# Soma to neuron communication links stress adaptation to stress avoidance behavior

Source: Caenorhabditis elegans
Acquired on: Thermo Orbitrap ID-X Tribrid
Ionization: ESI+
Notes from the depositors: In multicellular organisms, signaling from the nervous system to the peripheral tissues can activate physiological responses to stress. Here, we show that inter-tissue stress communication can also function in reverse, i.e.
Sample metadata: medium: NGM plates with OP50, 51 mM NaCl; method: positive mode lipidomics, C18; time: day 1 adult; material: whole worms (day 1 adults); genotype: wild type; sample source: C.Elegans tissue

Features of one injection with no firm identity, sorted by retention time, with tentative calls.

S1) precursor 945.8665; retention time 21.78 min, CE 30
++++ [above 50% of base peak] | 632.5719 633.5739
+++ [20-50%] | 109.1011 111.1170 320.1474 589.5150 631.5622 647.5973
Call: Tentative composition C60H114NO6+. The spectrum may be mixed.

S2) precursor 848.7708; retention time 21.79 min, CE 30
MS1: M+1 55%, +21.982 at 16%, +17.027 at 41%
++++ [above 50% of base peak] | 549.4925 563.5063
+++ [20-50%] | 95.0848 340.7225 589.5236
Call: Tentative composition C53H102NO6+.

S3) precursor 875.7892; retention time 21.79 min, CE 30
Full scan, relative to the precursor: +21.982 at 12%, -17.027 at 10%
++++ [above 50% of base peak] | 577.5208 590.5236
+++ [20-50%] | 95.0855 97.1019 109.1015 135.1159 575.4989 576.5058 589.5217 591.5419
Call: Ion formula C55H104NO6+; adduct and structure open. The selected precursor is its M+1 isotope peak.

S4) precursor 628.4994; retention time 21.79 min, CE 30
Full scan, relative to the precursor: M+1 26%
++++ [above 50% of base peak] | 89.0593 [C4H9O2+] 133.0862 [C6H13O3+]
+++ [20-50%] | 177.1129
++ [5-20%] | 68.0534 100.9267 293.2209 468.8023 529.1988
Call: [M+NH4]+ of C32H66O10; a weak lead is CCCCCCCCCCCCCCOCCOCCOCCOCCOCCOCCOCCOCCOCCO or something close to it. This scan alone may not settle the call. Estimated probability 0.50.
Possible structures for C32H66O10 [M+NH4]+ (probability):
27% CCCCCCCCCCCCCCOCCOCCOCCOCCOCCOCCOCCOCCOCCO
3% CCCCCCCCOCCOCCOCCOCCOCCOCCOCCOCCOCCOCCCCCC
3% CCCCCCCOCCOCCOCCOCCOCCOCCOCCOCCOCCOCCCCCCC
67% none of these

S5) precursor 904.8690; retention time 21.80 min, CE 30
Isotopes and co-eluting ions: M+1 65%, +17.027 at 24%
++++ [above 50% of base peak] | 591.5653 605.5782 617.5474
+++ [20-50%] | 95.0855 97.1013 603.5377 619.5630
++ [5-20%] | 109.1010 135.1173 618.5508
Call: Tentative composition C58H114NO5+. This scan alone may not settle the call.

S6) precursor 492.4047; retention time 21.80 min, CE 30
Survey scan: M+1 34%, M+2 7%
++++ [above 50% of base peak] | 102.1274 [C6H16N+]
Call: Tentative composition C30H54NO4+. Estimated probability 0.75.

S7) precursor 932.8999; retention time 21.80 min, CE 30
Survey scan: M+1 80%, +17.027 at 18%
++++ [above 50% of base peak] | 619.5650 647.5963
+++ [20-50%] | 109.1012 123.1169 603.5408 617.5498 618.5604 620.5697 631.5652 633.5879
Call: By mass alone: 123.1169 C9H15+, 109.1012 C8H13+.

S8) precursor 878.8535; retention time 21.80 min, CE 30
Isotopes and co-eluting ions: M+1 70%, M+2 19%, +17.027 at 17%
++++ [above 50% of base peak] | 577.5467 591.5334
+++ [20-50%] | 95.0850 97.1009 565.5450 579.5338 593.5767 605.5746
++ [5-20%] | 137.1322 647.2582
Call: Tentative composition C56H112NO5+. This scan alone may not settle the call.
